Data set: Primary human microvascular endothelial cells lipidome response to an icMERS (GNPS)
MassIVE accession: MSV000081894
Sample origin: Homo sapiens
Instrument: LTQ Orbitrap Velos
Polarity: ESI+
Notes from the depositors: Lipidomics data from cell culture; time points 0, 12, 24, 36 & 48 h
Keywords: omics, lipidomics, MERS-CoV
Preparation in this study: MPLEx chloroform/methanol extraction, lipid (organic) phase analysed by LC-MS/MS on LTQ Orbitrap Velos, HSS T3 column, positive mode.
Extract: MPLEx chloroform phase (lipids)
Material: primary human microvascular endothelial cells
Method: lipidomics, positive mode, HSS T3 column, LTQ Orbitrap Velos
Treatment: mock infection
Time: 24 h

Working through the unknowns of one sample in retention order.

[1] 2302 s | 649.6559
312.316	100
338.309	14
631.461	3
Tentative composition C42H85N2O2+. This scan alone may not settle the call.

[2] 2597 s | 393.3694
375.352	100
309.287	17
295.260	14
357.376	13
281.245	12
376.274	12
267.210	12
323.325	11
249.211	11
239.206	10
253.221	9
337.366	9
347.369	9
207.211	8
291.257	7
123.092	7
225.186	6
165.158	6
Tentative composition C26H49O2+. This scan alone may not settle the call. Much of the strong signal is not assigned to this ion.

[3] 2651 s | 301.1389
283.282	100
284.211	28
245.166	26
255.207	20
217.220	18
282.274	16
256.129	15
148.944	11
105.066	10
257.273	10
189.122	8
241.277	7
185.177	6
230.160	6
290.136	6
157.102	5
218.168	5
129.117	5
The ion is C16H22NaO4+. This scan alone may not settle the call.
